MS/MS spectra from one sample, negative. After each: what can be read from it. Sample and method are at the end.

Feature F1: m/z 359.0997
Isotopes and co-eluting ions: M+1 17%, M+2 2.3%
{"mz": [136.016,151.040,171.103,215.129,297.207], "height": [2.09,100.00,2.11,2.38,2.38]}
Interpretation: Tentatively COC(=O)c1ccc(OC2OC(CO)C(O)C(O)C2O)cc1 or a related isomer (C14H18O8, [M+HCOO]-). Class: Organooxygen compounds. Estimated probability 0.66. RT 47 s. Energy setting: 30.
Peak assignments: m/z 151.040 C8H7O3-
Structure candidates for C14H18O8 [M+HCOO]-, most likely first: 0.66 COC(=O)c1ccc(OC2OC(CO)C(O)C(O)C2O)cc1; 0.34 other

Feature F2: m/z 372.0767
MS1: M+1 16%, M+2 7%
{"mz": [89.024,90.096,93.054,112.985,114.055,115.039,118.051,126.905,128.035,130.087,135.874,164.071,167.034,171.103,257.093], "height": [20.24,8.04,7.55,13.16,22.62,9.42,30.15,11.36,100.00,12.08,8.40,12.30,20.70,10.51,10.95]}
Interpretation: Best ion formula, uncertain: C15H18NO8S-. Estimated probability 0.51. RT 44 s. Energy setting: 30.
Peak assignments: m/z 89.024 C3H5O3-; m/z 114.055 C5H8NO2-; m/z 115.039 C5H7O3-; m/z 118.051 C4H8NO3-; m/z 128.035 C5H6NO3-; m/z 130.087 C6H12NO2-; m/z 164.071 C9H10NO2-; m/z 167.034 C8H7O4-; m/z 171.103 C9H15O3-

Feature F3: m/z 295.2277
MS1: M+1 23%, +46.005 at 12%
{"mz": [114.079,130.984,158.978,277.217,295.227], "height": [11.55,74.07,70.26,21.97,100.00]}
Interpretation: The ion is C18H31O3-. This scan alone may not settle the call. Much of the strong signal is not assigned to this ion. RT 31 s. Energy setting: 30.

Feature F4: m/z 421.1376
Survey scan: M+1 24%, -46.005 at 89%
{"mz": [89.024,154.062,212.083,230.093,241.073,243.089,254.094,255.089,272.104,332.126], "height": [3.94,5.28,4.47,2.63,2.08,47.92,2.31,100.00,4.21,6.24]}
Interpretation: Best ion formula, uncertain: C18H21N4O8-. Class: Pteridines and derivatives. Estimated probability 0.89. RT 45 s. Energy setting: 30.
Peak assignments: m/z 154.062 C6H8N3O2-; m/z 212.083 C12H10N3O-; m/z 272.104 C14H14N3O3-; m/z 332.126 C16H18N3O5-

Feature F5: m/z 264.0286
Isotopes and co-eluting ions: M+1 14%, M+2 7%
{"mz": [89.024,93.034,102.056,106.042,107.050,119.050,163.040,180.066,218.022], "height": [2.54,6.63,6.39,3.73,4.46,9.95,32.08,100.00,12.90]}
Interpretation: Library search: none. Formula candidates: C9H11ClNO6-, score 0.52. Under C9H11ClNO6-: fragments: 218.022 C8H9ClNO4-, 163.040 C9H7O3-, 119.050 C8H7O-, 107.050 C7H7O-, 102.056 C4H8NO2-, 93.034 C6H5O-. Mass differences fit CH2O2 to 218.022. RT 46 s. Energy setting: 30.

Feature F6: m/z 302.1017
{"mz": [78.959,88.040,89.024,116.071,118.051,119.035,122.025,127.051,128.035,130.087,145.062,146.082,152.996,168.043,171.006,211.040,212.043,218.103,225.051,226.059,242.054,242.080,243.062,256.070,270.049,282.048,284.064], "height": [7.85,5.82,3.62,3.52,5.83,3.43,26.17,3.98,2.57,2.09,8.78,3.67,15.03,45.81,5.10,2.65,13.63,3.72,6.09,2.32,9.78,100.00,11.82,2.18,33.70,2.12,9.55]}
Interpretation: Tentatively Glycero-3-phosphocholine, C[N+](C)(C)CCOP(=O)([O-])OCC(O)CO or a related isomer (C8H20NO6P, [M+HCOO]-). Class: Glycerophospholipids. Estimated probability 0.63. The spectrum may be mixed. RT 44 s. Energy setting: 30.
Peak assignments: m/z 78.959 O3P-; m/z 88.040 C3H6NO2-; m/z 118.051 C4H8NO3-; m/z 122.025 C6H4NO2-; m/z 152.996 C3H6O5P-; m/z 168.043 C4H11NO4P-; m/z 171.006 C3H8O6P-; m/z 242.080 C7H17NO6P-
Structure candidates for C8H20NO6P [M+HCOO]-, most likely first: 0.32 Glycero-3-phosphocholine, C[N+](C)(C)CCOP(=O)([O-])OCC(O)CO; 0.05 beta-glycerylphosphocholine, C[N+](C)(C)CCOP(=O)([O-])OC(CO)CO; 0.63 other

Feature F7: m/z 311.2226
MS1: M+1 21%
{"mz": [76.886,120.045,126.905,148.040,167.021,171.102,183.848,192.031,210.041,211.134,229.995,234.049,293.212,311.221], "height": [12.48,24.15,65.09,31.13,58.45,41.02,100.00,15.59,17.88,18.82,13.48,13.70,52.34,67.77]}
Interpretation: Best ion formula, uncertain: C18H31O4-. Much of the strong signal is not assigned to this ion. RT 34 s. Energy setting: 30.

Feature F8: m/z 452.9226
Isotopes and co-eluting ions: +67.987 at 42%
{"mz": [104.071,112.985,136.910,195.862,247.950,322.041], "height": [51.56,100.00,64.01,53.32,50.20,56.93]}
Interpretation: Likely inorganic or metal-containing ion. Estimated probability 0.65. RT 32 s. Energy setting: 30.

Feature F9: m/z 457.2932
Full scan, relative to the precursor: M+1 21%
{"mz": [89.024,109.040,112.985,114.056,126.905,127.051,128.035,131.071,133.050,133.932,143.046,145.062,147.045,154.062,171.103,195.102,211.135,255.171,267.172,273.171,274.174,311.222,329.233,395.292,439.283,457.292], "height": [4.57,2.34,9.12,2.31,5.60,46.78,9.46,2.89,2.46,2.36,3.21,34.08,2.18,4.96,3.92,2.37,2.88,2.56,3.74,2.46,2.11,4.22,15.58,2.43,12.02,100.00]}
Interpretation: Best ion formula, uncertain: C23H41N2O7-. Estimated probability 0.69. RT 46 s. Energy setting: 30.
Peak assignments: m/z 89.024 C3H5O3-; m/z 109.040 C5H5N2O-; m/z 114.056 C5H8NO2-; m/z 127.051 C5H7N2O2-; m/z 128.035 C5H6NO3-; m/z 131.071 C6H11O3-; m/z 133.050 C5H9O4-; m/z 143.046 C5H7N2O3-; m/z 145.062 C5H9N2O3-; m/z 147.045 C9H7O2-; m/z 171.103 C9H15O3-; m/z 195.102 C11H15O3-; m/z 211.135 C12H19O3-; m/z 255.171 C13H23N2O3-; m/z 267.172 C14H23N2O3-; m/z 273.171 C14H25O5-; m/z 311.222 C18H31O4-; m/z 329.233 C18H33O5-; m/z 395.292 C22H39N2O4-; m/z 439.283 C23H39N2O6-; m/z 457.292 C23H41N2O7- (precursor)
Structure candidates for C23H42N2O7 [M-H]-, most likely first: 0.12 NC(=O)CCC(NC(=O)CCCCCCCCC(O)CCCCCCCC(=O)O)C(=O)O (in silico); 0.88 other

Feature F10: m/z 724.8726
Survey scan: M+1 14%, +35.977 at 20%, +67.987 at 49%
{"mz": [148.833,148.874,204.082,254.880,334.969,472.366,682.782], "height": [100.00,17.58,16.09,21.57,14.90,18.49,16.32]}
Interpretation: Likely salt cluster ion: C11H7O18F6Na8-. This scan alone may not settle the call. Estimated probability 0.85. RT 32 s. Energy setting: 30.

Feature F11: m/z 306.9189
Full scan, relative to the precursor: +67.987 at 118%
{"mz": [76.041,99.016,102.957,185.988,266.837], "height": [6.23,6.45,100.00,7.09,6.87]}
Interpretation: Likely inorganic or metal-containing ion. Estimated probability 0.65. RT 31 s. Energy setting: 30.

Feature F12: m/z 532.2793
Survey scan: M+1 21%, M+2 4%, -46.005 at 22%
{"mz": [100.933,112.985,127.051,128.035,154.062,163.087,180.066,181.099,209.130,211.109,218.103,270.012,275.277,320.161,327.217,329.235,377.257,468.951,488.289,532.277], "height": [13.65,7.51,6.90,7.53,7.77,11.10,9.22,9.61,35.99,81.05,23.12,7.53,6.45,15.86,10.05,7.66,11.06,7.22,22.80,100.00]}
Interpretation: The ion is C26H38N5O7-. Class: Polypeptides. This scan alone may not settle the call. Estimated probability 0.97. RT 46 s. Energy setting: 30.
Peak assignments: m/z 127.051 C5H7N2O2-; m/z 128.035 C5H6NO3-; m/z 154.062 C6H8N3O2-; m/z 163.087 C9H11N2O-; m/z 180.066 C9H10NO3-; m/z 181.099 C9H13N2O2-; m/z 209.130 C11H17N2O2-; m/z 211.109 C10H15N2O3-; m/z 270.012 C7H4N5O7-; m/z 320.161 C16H22N3O4-; m/z 488.289 C25H38N5O5-; m/z 532.277 C26H38N5O7- (precursor)

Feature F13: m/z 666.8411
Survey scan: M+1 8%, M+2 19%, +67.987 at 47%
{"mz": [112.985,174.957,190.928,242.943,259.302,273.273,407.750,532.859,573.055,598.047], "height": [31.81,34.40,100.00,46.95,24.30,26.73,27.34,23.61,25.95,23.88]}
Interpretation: Likely inorganic or metal-containing ion. Estimated probability 0.65. RT 32 s. Energy setting: 30.

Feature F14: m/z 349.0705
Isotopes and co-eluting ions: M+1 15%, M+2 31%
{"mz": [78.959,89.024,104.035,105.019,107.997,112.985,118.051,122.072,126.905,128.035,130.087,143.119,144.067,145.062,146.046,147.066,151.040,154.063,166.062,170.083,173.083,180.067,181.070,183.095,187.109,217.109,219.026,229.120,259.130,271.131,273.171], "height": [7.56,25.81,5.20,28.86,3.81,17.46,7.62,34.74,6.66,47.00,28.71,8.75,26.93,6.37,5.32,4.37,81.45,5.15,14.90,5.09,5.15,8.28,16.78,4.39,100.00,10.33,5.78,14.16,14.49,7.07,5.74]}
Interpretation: Best ion formula, uncertain: C14H18ClO8-. This scan alone may not settle the call. Much of the strong signal is not assigned to this ion. RT 43 s. Energy setting: 30.

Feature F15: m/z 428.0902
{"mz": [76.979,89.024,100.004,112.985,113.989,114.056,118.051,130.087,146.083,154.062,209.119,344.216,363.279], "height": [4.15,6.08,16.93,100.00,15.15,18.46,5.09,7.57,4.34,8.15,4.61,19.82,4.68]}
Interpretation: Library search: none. Formula: undetermined. The spectrum may be mixed. RT 47 s. Energy setting: 30.

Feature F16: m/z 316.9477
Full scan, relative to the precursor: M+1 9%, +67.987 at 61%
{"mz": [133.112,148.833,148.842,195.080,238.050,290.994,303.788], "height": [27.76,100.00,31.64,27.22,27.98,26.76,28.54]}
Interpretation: Likely inorganic or metal-containing ion. This scan alone may not settle the call. Estimated probability 0.78. RT 32 s. Energy setting: 30.

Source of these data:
Sample origin: Helicoverpa armigera
Mass spectrometer: Thermo Fusion Tribrid Orbitrap
Study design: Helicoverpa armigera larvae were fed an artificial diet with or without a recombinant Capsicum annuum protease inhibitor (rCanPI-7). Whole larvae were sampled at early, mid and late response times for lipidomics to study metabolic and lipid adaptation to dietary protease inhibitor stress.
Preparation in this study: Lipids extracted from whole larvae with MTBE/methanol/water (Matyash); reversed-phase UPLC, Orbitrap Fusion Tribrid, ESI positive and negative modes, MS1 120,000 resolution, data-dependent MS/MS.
Medium: artificial diet
Material: whole larvae
Method: negative mode
Treatment: artificial diet (control)
Time: late response (48 h)
Data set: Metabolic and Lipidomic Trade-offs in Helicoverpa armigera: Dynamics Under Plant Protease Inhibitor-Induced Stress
